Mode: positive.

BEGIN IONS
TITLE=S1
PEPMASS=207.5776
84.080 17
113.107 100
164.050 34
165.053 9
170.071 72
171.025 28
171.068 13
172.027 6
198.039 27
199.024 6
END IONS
No confident formula. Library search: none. Retention 140 s.

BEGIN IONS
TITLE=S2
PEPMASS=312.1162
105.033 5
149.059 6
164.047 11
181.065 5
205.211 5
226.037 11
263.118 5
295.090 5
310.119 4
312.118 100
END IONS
Mass differences fit NH3 to 295.090. No confident formula. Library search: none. Retention 101 s.

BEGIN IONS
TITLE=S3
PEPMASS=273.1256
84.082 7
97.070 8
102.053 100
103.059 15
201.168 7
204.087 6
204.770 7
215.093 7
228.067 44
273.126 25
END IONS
Tentative composition C12H21N2O3S+. This scan alone may not settle the call. Some main peaks are unassigned, so the spectrum may be mixed. Retention 38 s.

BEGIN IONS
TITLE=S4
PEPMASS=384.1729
132.103 21
158.115 35
209.028 26 C13H7NS+•
210.036 47 C13H8NS+ from *C1=Nc2ccccc2Sc2ccccc21
221.108 94
222.105 19 C11H16N3S+
247.123 36 C17H15N2+
253.080 83
279.095 65 C17H15N2S+
384.173 100 C21H26N3O2S+ (precursor)
END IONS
[M+H]+ of C21H25N3O2S, probably Quetiapine, OCCOCCN1CCN(C2=Nc3ccccc3Sc3ccccc32)CC1. Class: Benzothiazepines. Retention 170 s.
Chance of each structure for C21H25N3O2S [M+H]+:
Quetiapine, OCCOCCN1CCN(C2=Nc3ccccc3Sc3ccccc32)CC1: 82%
none of these: 18%

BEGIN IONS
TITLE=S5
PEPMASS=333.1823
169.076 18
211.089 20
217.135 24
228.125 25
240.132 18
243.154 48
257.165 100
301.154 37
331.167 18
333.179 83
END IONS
Tentative composition C18H25N2O4+. This scan alone may not settle the call. Retention 179 s.

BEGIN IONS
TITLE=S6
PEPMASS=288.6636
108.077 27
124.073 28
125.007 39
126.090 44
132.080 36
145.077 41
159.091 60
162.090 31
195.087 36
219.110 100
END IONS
No confident formula. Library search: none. Retention 153 s.

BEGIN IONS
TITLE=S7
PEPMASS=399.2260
107.047 17
108.079 25 C7H10N+
150.091 16 C9H12NO+
168.101 100 C9H14NO2+
274.146 35
275.173 17 C16H23N2O2+
276.179 10
293.184 69 C16H25N2O3+
294.192 13 C16H26N2O3+•
399.227 16 C23H31N2O4+ (precursor)
END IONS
C23H31N2O4+; most likely C23H30N2O4 as [M+H]+. No structure assigned. Retention 184 s.

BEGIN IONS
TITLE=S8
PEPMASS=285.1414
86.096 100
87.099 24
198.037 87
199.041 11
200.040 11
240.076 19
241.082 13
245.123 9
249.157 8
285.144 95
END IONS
By mass alone: 86.096 C5H12N+. Candidate ion formulas, none certain: C17H21N2S+ (score 0.40, explains 46%). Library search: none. Retention 179 s.

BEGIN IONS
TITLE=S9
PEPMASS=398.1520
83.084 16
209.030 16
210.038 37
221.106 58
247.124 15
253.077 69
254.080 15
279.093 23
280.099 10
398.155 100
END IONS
No confident formula. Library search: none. Retention 170 s.

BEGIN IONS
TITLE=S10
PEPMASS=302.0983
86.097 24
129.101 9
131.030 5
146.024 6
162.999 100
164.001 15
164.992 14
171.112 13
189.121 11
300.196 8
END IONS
By mass alone: 86.097 C5H12N+. Candidate ion formulas, none certain: C11H16N3O7+ (score 0.21, explains 48%). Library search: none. Retention 147 s.

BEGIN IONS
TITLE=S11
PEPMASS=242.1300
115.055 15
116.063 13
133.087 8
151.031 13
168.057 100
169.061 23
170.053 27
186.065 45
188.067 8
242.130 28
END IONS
Ion formula C13H21ClNO+; adduct and structure open. This scan alone may not settle the call. Retention 163 s.

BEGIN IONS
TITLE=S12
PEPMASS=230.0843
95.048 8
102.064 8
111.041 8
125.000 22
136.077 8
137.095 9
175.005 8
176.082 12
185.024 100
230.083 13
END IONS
Tentative composition C10H16NO3S+. The call may need more than this one scan. Some main peaks are unassigned, so the spectrum may be mixed. Retention 37 s.

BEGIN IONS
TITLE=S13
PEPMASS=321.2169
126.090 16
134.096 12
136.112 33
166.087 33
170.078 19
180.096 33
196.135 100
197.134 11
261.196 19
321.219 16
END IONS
Tentative composition C18H29N2O3+. Some main peaks are unassigned, so the spectrum may be mixed. Retention 186 s.

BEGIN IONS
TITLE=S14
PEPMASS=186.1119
96.027 7
98.091 6
98.979 8
126.090 61 C7H12NO+
138.095 7
145.106 7
162.119 7
168.106 12
181.949 6
186.111 100 C9H16NO3+ (precursor)
END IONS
C9H16NO3+; most likely C9H15NO3 as [M+H]+. No structure assigned. Retention 149 s.

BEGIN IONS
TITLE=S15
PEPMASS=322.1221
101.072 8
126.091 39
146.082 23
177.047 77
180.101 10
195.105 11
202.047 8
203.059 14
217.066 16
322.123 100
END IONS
By mass alone: 101.072 C4H9N2O+. No confident formula. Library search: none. Retention 155 s.

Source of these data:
Species: Homo sapiens
Mass spectrometer: maXis
Run details: extract: methanol-water (1:1); method: reverse phase C18, ESI positive, maXis II; material: feces; clinical group: liver cirrhosis
Study: twin study
Tags: fecal, NAFLD, twins
